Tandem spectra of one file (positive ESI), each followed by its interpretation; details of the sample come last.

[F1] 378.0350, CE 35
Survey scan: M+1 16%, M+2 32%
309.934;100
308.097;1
Likely inorganic or metal-containing ion. A better scan would help confirm this. Estimated probability 0.78. Elutes at 1117 s.

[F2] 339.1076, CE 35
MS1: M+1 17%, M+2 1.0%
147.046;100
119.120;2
Likely siloxane background ion. A better scan would help confirm this. Estimated probability 0.93. Elutes at 1118 s.

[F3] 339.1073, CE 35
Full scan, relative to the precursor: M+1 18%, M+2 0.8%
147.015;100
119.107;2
Likely siloxane background ion. A better scan would help confirm this. Estimated probability 0.93. Elutes at 1120 s.

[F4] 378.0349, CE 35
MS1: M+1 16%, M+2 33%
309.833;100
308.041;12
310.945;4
Likely inorganic or metal-containing ion. A better scan would help confirm this. Estimated probability 0.78. Elutes at 1139 s.

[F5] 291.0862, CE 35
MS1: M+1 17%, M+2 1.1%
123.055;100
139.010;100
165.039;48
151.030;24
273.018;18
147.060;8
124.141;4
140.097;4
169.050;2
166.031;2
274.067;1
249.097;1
Ion formula probably C15H15O6+. A better scan would help confirm this. Much of the strong signal is not assigned to this ion. Elutes at 1144 s.

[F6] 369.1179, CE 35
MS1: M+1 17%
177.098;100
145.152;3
Ion formula probably C17H21O9+. A better scan would help confirm this. Much of the strong signal is not assigned to this ion. Elutes at 1152 s.

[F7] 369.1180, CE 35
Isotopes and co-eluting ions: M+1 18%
177.092;100 = C11H13O2+ (C6H8O7 lost)
145.117;3
Ion formula probably C17H21O9+. Estimated probability 0.84. Elutes at 1154 s.

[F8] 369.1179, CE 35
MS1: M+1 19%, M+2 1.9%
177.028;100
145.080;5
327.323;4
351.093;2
Ion formula probably C17H21O9+. A better scan would help confirm this. Much of the strong signal is not assigned to this ion. Elutes at 1156 s.

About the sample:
Listed for the study as a whole: Jatropha curcas, blank sample
Instrument: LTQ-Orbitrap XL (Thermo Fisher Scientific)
Sample: tissue: fruit; dev stage: stage 2; isolate: KDRI2022_SE15_JC0002; organism: Jatropha curcas
Data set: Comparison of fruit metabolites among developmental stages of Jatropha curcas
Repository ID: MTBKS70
